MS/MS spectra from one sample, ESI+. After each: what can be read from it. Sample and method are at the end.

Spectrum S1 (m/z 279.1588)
57.071:11.5 [C4H9+],149.023:91.1 [C8H5O3+],150.027:6.2,164.930:100.0,186.912:9.2,204.923:7.3,221.019:4.2,244.871:6.1
C16H23O4+; most likely C16H22O4 as [M+H]+. No structure assigned. Class: Benzene and substituted derivatives. (p = 0.95). Retention time: 41 s.
Possible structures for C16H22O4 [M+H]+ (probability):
Dibutyl phthalate, CCCCOC(=O)c1ccccc1C(=O)OCCCC: 26%
Diisobutyl phthalate, CC(C)COC(=O)c1ccccc1C(=O)OCC(C)C: 9%
none of these: 65%

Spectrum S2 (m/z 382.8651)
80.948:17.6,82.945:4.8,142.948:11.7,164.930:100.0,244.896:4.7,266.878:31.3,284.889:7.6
Reads as inorganic or metal-containing ion. (p = 0.80). Retention time: 42 s.

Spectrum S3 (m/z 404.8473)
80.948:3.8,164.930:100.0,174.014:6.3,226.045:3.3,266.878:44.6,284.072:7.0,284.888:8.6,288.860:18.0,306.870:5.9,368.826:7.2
Reads as inorganic or metal-containing ion. (p = 0.80). Retention time: 43 s.

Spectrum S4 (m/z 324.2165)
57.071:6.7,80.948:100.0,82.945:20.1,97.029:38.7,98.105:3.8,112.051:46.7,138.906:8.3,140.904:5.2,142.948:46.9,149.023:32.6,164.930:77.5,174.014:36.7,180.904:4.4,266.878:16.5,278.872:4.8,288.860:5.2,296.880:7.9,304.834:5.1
The ion is C18H30NO4+. This scan alone may not settle the call. Much of the strong signal is not assigned to this ion. Retention time: 44 s.

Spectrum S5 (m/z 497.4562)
57.071:80.7 [C4H9+],71.086:100.0 [C5H11+],72.090:3.5,80.948:22.9,82.945:7.8,83.050:5.2 [C5H7O+],85.102:98.3 [C6H13+],99.117:18.2 [C7H15+],101.060:51.0 [C5H9O2+],111.044:34.7 [C6H7O2+],113.133:8.9 [C8H17+],129.055:74.4 [C6H9O3+],138.906:4.4,147.065:54.5 [C6H11O4+],164.930:5.6,196.865:8.8,198.862:4.0,270.914:5.7,288.860:3.7,306.870:6.8,322.845:3.6,328.853:3.5
Tentative composition C31H61O4+. The call may need more than this one scan. (p = 0.67). Retention time: 44 s.

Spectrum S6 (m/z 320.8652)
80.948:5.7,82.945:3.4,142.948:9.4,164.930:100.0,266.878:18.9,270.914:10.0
Reads as inorganic or metal-containing ion. (p = 0.80). Retention time: 45 s.

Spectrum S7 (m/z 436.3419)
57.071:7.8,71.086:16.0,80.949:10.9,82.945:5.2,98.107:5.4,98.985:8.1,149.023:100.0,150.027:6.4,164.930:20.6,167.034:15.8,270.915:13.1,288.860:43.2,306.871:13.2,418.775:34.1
C26H46NO4+; most likely C26H42O4 as [M+NH4]+. No structure assigned. Retention time: 45 s.

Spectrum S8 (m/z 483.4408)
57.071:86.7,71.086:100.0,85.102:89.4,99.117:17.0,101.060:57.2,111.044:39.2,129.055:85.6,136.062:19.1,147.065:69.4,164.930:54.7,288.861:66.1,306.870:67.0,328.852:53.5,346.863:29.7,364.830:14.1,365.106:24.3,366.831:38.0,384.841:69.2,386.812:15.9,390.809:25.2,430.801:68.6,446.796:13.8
C30H59O4+; most likely C30H58O4 as [M+H]+. No structure assigned. Much of the strong signal is not assigned to this ion. Retention time: 45 s.

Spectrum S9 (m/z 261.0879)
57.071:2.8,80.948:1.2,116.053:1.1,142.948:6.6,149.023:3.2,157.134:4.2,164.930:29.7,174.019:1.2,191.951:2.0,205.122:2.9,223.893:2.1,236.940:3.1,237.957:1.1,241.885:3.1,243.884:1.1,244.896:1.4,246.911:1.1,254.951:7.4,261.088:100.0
The ion is C8H18N2NaO4S+. This ion alone may not settle the call. Retention time: 47 s.

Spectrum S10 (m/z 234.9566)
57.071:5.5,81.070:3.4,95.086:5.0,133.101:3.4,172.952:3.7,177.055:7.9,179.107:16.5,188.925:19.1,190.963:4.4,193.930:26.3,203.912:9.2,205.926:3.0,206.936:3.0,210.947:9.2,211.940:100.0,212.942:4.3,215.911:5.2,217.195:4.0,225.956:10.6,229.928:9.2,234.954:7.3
Reads as inorganic or metal-containing ion. (p = 0.80). Retention time: 47 s.

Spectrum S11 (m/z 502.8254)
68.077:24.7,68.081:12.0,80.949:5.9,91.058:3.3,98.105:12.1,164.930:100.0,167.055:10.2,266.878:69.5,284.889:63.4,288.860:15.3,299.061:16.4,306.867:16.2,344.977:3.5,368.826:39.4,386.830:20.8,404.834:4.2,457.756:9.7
Reads as inorganic or metal-containing ion. (p = 0.80). Retention time: 48 s.

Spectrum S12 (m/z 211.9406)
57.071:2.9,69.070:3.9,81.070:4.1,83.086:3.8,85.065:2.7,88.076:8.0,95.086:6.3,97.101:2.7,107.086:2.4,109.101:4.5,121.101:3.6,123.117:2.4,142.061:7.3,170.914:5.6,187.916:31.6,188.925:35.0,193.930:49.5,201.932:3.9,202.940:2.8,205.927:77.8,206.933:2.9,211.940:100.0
Neutral losses: H2O to 193.930. Retention time: 49 s.

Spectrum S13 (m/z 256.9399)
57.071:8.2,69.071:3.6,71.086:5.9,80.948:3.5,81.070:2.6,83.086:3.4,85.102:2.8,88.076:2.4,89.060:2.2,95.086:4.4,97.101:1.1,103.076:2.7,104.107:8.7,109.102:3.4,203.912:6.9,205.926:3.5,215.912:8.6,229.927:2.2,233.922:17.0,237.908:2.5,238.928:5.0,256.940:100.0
Unknown. Retention time: 50 s.

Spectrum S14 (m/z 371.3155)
57.071:9.6 [C4H9+],71.086:16.8 [C5H11+],73.048:7.3,91.058:100.0,101.060:28.5 [C5H9O2+],105.073:6.4,111.044:26.4 [C6H7O2+],114.074:5.0,120.966:9.3,129.055:69.9 [C6H9O3+],147.065:90.1 [C6H11O4+],148.068:3.8,268.978:7.9,272.861:13.6,285.009:40.3,286.011:6.8,290.873:11.8,290.915:6.7,299.062:5.0,303.020:13.1
The ion is C22H43O4+. Class: Fatty Acyls. (p = 1.00). Retention time: 50 s.

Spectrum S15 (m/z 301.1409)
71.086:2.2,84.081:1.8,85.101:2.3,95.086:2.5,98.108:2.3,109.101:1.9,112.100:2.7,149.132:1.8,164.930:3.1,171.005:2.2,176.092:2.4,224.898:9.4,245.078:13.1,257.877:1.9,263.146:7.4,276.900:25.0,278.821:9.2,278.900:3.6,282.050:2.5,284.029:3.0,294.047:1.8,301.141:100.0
Tentative composition C16H22NaO4+. This scan alone may not settle the call. Retention time: 51 s.

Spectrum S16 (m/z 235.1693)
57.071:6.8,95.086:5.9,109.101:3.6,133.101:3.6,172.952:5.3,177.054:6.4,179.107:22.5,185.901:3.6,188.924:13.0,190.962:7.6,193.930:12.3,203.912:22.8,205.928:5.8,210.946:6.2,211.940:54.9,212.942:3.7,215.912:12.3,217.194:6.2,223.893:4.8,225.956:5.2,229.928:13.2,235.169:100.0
C15H23O2+; most likely C15H22O2 as [M+H]+. No structure assigned. Retention time: 51 s.

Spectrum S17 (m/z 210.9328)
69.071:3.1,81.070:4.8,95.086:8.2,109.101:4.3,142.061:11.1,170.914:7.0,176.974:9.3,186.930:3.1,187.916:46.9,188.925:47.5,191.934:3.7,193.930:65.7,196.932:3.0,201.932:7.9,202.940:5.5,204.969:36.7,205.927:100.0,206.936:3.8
Reads as inorganic or metal-containing ion. (p = 0.80). Retention time: 51 s.

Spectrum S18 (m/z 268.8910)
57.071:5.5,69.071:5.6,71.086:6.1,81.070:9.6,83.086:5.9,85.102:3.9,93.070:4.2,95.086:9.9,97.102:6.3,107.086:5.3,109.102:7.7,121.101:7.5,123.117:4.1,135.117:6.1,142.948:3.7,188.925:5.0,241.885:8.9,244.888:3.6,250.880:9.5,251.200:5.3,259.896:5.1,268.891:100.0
Neutral losses: H2O to 250.880, HPO3 to 188.925. Retention time: 51 s.

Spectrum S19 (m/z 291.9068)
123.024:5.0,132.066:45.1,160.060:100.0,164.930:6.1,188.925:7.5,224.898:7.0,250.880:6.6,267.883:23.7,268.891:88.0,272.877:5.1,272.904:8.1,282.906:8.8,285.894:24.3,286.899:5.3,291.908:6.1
Reads as inorganic or metal-containing ion. (p = 0.80). Retention time: 52 s.

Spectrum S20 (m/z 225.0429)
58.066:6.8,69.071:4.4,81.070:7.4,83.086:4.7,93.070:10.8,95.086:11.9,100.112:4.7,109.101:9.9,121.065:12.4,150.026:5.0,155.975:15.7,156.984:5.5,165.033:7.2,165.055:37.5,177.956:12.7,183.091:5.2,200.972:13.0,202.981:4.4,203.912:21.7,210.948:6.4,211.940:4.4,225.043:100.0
Fragments with one fitting formula: 121.065 C8H9O+, 93.070 C7H9+, 83.086 C6H11+, 81.070 C6H9+, 69.071 C5H9+. Retention time: 52 s.

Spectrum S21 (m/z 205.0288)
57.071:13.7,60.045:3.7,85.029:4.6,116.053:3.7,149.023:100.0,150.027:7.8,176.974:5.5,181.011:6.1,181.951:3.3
Probably not a sample metabolite as such: calcium adduct ion, CaC8H9N2O2+. (p = 0.50). Retention time: 55 s.

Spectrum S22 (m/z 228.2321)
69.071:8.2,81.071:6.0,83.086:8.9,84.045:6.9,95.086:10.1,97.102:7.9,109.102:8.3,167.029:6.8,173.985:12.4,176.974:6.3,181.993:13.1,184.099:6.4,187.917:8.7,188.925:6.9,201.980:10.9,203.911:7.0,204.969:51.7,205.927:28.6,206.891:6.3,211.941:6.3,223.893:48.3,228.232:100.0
C14H30NO+; most likely C14H26O as [M+NH4]+. No structure assigned. Much of the strong signal is not assigned to this ion. Retention time: 57 s.

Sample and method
Organism: Mus musculus
MS platform: Q Exactive Plus
Study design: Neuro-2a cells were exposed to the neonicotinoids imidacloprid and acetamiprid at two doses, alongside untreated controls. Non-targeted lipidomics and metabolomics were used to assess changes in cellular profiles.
Run details: material: cells; dose: 0; strain: Neuro-2a; treatment: untreated control
Study: Integrated non-targeted lipidomics and metabolomics analyses for fluctuations of neonicotinoids imidacloprid and acetamiprid on Neuro-2a cells
Keywords: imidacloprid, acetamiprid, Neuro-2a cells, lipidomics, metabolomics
